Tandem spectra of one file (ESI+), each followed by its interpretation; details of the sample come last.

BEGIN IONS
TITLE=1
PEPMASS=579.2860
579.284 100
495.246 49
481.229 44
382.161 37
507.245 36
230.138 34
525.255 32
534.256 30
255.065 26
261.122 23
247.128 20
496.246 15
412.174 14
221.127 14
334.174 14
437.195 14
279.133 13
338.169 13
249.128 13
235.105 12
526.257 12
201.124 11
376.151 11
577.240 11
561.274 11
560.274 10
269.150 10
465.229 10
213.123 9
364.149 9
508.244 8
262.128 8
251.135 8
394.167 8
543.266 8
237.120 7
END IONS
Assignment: Neutral losses: H2O to 561.274, 3 H2O to 525.255. RT 3.4 min.

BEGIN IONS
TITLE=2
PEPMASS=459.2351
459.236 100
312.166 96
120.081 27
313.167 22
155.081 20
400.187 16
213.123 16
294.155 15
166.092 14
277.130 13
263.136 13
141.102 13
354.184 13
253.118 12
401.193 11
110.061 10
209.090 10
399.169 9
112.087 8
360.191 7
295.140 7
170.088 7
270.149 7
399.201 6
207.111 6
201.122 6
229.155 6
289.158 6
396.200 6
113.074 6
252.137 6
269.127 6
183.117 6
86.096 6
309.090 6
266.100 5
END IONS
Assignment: Small ions: 155.081 C7H11N2O2+, 120.081 C8H10N+, 112.087 C5H10N3+, 86.096 C5H12N+. Possible markers: 120.081 (phenylalanine immonium). RT 3.8 min.

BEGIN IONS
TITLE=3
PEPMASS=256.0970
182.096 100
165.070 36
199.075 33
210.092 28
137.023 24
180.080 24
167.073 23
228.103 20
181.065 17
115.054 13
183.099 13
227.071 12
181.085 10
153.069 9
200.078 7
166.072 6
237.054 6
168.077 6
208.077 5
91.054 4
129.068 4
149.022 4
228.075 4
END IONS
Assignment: Tentatively O=Cc1ccc2n1C(Cc1ccccc1)C(=O)OC2 (C15H13NO3, [M+H]+). RT 4.5 min.
Ranked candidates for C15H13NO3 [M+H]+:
- O=Cc1ccc2n1C(Cc1ccccc1)C(=O)OC2 (59%)
- O=C(O)Cc1cc2c([nH]1)C(=O)c1ccccc1CC2 (4%)
- something else (37%)
Fragment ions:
- m/z 91.054 C7H7+ (C8H7NO3 lost)
- m/z 115.054 C9H7+ (C6H7NO3 lost)
- m/z 137.023 C7H5O3+ (C8H9N lost)
- m/z 153.069 C12H9+ (C3H5NO3 lost)
- m/z 165.070 C13H9+ (C2H5NO3 lost)
- m/z 167.073 C12H9N+•
- m/z 180.080 C13H10N+ (C2H4O3 lost)
- m/z 181.065 C13H9O+ (C2H5NO2 lost)
- m/z 182.096 C13H12N+ (C2H2O3 lost)
- m/z 199.075 C13H11O2+ (C2H3NO lost)
- m/z 210.092 C14H12NO+ (CH2O2 lost)
- m/z 227.071 C14H11O3+ (CH3N lost)

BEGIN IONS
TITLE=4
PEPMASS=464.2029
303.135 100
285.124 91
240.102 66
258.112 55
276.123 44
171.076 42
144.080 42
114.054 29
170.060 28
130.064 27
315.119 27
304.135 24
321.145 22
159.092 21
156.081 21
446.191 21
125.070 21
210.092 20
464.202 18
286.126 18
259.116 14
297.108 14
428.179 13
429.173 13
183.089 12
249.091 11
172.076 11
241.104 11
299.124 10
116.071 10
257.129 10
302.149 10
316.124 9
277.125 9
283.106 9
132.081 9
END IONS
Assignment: C22H30N3O8+; most likely C22H29N3O8 as [M+H]+. No structure assigned. RT 3.3 min.
Ranked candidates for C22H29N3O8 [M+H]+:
- O=C(CNC(Cc1c[nH]c2ccccc12)C(=O)N1CCCC1C(=O)O)C(O)C(O)C(O)CO (in silico) (8%)
- NC(Cc1cn(C2OC(CO)C(O)C(O)C2O)c2ccccc12)C(=O)N1CCCC1C(=O)O (in silico) (3%)
- something else (89%)
Fragment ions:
- m/z 114.054 C5H8NO2+
- m/z 116.071 C5H10NO2+
- m/z 125.070 C6H9N2O+
- m/z 130.064 C9H8N+
- m/z 132.081 C9H10N+
- m/z 144.080 C10H10N+
- m/z 156.081 C11H10N+
- m/z 159.092 C10H11N2+
- m/z 170.060 C11H8NO+
- m/z 171.076 C7H11N2O3+
- m/z 183.089 C9H13NO3+•
- m/z 210.092 C14H12NO+
- m/z 240.102 C15H14NO2+
- m/z 249.091 C17H13O2+
- m/z 257.129 C15H17N2O2+
- m/z 258.112 C15H16NO3+
- m/z 276.123 C15H18NO4+ (C7H12N2O4 lost)
- m/z 285.124 C16H17N2O3+ (C6H13NO5 lost)
- m/z 297.108 C13H17N2O6+ (C9H13NO2 lost)
- m/z 299.124 C13H19N2O6+ (C9H11NO2 lost)
- m/z 302.149 C16H20N3O3+ (C6H10O5 lost)
- m/z 315.119 C13H19N2O7+ (C9H11NO lost)
- m/z 446.191 C22H28N3O7+ (H2O lost)
- m/z 464.202 C22H30N3O8+ precursor

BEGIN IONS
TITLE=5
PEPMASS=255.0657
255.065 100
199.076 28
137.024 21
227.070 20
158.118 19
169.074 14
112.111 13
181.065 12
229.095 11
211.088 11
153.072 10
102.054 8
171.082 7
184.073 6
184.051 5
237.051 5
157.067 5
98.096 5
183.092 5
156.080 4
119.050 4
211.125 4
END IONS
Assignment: C15H11O4+; most likely C15H10O4 as [M+H]+. No structure assigned. RT 3.5 min.

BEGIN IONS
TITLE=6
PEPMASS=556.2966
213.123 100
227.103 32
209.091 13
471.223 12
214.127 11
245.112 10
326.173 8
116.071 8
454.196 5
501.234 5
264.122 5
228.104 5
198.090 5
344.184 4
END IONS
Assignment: C25H42N5O9+; most likely C25H41N5O9 as [M+H]+. No structure assigned. A better scan would help confirm this. RT 3.2 min.
Ranked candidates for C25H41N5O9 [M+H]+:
- CC(=O)NC(C(=O)NC(C(=O)NC(C(=O)N1CCCC1C(=O)N1CCCC1C(=O)O)C(C)C)C(C)O)C(C)O (in silico) (17%)
- something else (83%)
Fragment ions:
- m/z 116.071 C5H10NO2+
- m/z 198.090 C13H12NO+
- m/z 209.091 C10H13N2O3+
- m/z 213.123 C10H17N2O3+
- m/z 227.103 C10H15N2O4+
- m/z 245.112 C10H17N2O5+
- m/z 471.223 C24H31N4O6+ (CH11NO3 lost)

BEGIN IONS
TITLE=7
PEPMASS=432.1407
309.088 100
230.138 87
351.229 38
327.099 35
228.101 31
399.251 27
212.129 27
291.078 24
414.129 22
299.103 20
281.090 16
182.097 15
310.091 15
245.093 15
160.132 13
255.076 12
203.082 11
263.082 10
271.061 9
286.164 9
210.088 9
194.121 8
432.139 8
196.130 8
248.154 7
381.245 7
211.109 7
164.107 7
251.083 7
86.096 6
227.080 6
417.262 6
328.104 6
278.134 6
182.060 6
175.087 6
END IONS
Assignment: The ion is C20H22N3O8+. A better scan would help confirm this. RT 4.2 min.

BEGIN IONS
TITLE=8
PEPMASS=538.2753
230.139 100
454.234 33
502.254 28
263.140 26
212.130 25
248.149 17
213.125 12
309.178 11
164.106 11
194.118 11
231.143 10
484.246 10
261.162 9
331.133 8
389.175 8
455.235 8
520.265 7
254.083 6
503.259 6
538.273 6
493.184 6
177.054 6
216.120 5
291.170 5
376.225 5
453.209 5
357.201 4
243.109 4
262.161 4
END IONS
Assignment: C26H40N3O9+; most likely C26H39N3O9 as [M+H]+. No structure assigned. RT 3.8 min.
Ranked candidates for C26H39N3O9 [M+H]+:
- CC(C)CC(NCC(=O)C(O)C(O)C(O)CO)C(=O)N1CCCC1C(=O)NC(Cc1ccccc1)C(=O)O (in silico) (11%)
- CCC(C)C(NCC(=O)C(O)C(O)C(O)CO)C(=O)N1CCCC1C(=O)NC(Cc1ccccc1)C(=O)O (in silico) (5%)
- something else (84%)
Fragment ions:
- m/z 164.106 C10H14NO+
- m/z 177.054 C10H9O3+
- m/z 194.118 C11H16NO2+
- m/z 212.130 C14H16N2+•
- m/z 230.139 C11H20NO4+
- m/z 248.149 C11H22NO5+
- m/z 291.170 C16H23N2O3+
- m/z 357.201 C17H29N2O6+ (C9H11NO3 lost)
- m/z 389.175 C25H25O4+ (CH15N3O5 lost)
- m/z 454.234 C25H32N3O5+ (CH8O4 lost)
- m/z 502.254 C26H36N3O7+ (2 H2O lost)
- m/z 520.265 C26H38N3O8+ (H2O lost)
- m/z 538.273 C26H40N3O9+ precursor

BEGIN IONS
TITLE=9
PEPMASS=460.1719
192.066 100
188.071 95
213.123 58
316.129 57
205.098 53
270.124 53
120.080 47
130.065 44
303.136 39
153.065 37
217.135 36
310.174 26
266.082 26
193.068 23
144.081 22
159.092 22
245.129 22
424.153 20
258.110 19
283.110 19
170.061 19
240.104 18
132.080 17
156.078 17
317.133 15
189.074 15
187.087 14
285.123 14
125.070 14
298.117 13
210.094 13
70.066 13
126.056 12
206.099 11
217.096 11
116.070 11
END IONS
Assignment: Small ions: 159.092 C10H11N2+, 144.081 C10H10N+, 132.080 C9H10N+, 130.065 C9H8N+, 120.080 C8H10N+. Possible markers: 159.092 (tryptophan immonium), 130.065 (indole methylene), 120.080 (phenylalanine immonium). RT 3.2 min.

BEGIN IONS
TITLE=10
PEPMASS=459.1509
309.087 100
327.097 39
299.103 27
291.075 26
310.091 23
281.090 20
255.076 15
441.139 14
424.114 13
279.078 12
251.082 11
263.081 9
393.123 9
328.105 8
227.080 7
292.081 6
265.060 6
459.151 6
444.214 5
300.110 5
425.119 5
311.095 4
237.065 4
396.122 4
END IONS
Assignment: Neutral losses: H2O to 441.139, H2O + NH3 to 424.114. RT 4.1 min.

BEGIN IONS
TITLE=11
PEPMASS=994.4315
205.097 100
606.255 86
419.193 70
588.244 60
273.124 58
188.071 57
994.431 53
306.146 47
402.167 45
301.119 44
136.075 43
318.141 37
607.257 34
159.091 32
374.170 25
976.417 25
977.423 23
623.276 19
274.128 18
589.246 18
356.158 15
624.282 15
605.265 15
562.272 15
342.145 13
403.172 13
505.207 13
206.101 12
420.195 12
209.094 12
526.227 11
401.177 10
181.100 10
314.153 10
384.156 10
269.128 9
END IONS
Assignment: Small ions: 159.091 C10H11N2+, 136.075 C8H10NO+. Possible markers: 159.091 (tryptophan immonium), 136.075 (tyrosine immonium). RT 4.5 min.

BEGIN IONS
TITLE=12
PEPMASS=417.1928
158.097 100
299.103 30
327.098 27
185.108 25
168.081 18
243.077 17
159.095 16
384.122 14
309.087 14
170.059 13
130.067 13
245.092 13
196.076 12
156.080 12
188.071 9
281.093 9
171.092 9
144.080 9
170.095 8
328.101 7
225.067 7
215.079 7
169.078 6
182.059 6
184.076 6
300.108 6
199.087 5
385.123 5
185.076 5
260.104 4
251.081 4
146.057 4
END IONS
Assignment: Small ions: 171.092 C11H11N2+, 158.097 C11H12N+. RT 4.4 min.

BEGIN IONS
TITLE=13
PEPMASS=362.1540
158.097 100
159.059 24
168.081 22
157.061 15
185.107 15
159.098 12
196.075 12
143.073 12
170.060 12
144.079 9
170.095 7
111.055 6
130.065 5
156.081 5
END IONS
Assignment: C18H24N3O3S+; most likely C18H23N3O3S as [M+H]+. No structure assigned. Class: Carboxylic acids and derivatives. A better scan would help confirm this. RT 3.7 min.
Ranked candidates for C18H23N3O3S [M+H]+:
- CSCCC(NC(=O)C1Cc2c([nH]c3ccccc23)C(C)N1)C(=O)O (in silico) (16%)
- something else (84%)
Fragment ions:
- m/z 111.055 C5H7N2O+
- m/z 130.065 C9H8N+
- m/z 143.073 C10H9N+•
- m/z 156.081 C11H10N+
- m/z 157.061 C6H9N2O3+
- m/z 158.097 C11H12N+
- m/z 159.059 C6H11N2OS+
- m/z 185.107 C12H13N2+ (C6H11NO3S lost)

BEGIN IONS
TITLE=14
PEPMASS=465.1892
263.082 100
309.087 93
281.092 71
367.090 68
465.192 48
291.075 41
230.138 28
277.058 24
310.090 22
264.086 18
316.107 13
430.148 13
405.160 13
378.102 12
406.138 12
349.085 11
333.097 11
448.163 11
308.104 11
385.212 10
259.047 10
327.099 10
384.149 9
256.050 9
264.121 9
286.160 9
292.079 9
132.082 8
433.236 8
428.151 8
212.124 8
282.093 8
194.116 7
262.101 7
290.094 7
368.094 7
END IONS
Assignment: Neutral losses: NH3 to 448.163. RT 4.4 min.

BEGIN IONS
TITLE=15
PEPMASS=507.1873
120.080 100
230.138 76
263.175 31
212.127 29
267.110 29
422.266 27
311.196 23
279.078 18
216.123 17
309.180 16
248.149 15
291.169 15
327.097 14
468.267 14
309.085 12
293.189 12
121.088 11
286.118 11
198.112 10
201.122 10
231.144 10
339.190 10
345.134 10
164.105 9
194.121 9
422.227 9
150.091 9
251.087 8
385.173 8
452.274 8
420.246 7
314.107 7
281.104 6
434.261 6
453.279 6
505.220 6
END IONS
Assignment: Small ions: 150.091 C9H12NO+, 120.080 C8H10N+. Possible markers: 120.080 (phenylalanine immonium). RT 3.7 min.

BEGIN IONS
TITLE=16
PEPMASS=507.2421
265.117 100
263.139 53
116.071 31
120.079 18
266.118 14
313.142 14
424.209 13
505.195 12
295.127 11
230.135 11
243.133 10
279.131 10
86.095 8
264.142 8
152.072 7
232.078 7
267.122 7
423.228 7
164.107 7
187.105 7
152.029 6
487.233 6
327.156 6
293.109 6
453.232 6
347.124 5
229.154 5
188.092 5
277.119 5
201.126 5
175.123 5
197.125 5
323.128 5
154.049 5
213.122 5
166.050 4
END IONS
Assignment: Ion formula probably C22H36N4NaO8+. A better scan would help confirm this. RT 3.0 min.

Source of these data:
Source given for the study: food metagenome
MS platform: maXis
Food category: food_source_plant
Extract: ethanol-water (19:1)
Setting: solid material, frozen
Method: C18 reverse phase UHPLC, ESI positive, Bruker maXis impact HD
Material: Miso_fermented_soybean_paste
Study: GFOP - Food - Beverage - Data set 1
Keywords: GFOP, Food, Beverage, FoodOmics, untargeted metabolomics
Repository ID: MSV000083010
